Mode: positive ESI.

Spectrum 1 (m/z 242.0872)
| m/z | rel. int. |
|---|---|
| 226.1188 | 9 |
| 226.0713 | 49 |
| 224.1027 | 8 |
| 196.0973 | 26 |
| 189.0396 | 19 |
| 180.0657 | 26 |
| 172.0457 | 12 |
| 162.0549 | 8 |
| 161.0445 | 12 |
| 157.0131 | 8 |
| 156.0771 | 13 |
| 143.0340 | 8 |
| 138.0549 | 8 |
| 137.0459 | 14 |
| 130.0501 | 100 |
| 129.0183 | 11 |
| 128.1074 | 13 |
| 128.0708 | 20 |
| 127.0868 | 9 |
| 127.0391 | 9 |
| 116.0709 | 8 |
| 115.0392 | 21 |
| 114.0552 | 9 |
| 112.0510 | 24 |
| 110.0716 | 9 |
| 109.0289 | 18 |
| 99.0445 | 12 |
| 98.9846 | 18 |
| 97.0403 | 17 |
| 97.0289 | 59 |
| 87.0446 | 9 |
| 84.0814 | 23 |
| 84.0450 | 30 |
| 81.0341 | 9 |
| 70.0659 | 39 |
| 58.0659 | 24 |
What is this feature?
Small ions: 156.0771 C6H10N3O2+, 137.0459 C5H5N4O+, 112.0510 C4H6N3O+, 110.0716 C5H8N3+, 97.0403 C4H5N2O+. No formula scored well. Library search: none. RT 0.3 min.

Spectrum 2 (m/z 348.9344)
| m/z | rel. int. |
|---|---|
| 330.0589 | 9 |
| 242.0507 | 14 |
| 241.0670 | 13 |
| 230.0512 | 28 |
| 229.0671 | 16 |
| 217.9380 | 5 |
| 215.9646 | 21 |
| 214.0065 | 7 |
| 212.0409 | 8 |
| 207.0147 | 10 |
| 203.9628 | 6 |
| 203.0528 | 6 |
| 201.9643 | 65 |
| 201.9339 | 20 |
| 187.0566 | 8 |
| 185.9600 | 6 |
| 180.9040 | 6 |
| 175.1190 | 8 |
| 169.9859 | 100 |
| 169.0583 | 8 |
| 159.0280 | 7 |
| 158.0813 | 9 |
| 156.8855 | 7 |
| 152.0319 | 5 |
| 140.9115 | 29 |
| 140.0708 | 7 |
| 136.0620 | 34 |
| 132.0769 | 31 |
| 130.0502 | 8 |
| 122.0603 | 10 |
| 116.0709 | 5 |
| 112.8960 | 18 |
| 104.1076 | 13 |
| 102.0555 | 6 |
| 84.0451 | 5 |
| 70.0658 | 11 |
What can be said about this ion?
Small ions: 140.0708 C7H10NO2+, 136.0620 C5H6N5+, 130.0502 C5H8NO3+, 122.0603 C7H8NO+, 116.0709 C5H10NO2+, 104.1076 C5H14NO+, 102.0555 C4H8NO2+, 84.0451 C4H6NO+. No formula scored well. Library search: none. RT 0.2 min.

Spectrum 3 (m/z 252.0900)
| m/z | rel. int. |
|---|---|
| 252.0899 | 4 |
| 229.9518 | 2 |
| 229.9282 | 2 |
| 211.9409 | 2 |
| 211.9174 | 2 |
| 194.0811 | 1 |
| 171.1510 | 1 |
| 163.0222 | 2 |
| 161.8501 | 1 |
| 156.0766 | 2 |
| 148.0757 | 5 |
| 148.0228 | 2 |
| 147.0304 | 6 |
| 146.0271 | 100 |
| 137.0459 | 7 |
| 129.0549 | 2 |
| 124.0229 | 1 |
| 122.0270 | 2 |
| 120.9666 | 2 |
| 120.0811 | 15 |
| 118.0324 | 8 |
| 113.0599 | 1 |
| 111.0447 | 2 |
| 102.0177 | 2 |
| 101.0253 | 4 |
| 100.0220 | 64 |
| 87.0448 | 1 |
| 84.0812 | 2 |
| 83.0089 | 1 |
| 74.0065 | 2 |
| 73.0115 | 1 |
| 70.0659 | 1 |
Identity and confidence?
Tentative formulas, best first: C9H18NO5S+, score 0.76. Top candidate: [M+H]+ of C9H17NO5S. Under C9H18NO5S+: fragments: 148.0757 C9H10NO+, 146.0271 C5H8NO2S+, 120.0811 C8H10N+, 118.0324 C4H8NOS+, 100.0220 C4H6NS+. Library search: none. RT 0.4 min.

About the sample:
Organism: Homo sapiens
MS platform: Q Exactive
Study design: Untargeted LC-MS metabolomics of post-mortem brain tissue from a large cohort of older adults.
Run details: material: brain tissue
Data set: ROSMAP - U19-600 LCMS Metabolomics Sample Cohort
Keywords: brain
Repository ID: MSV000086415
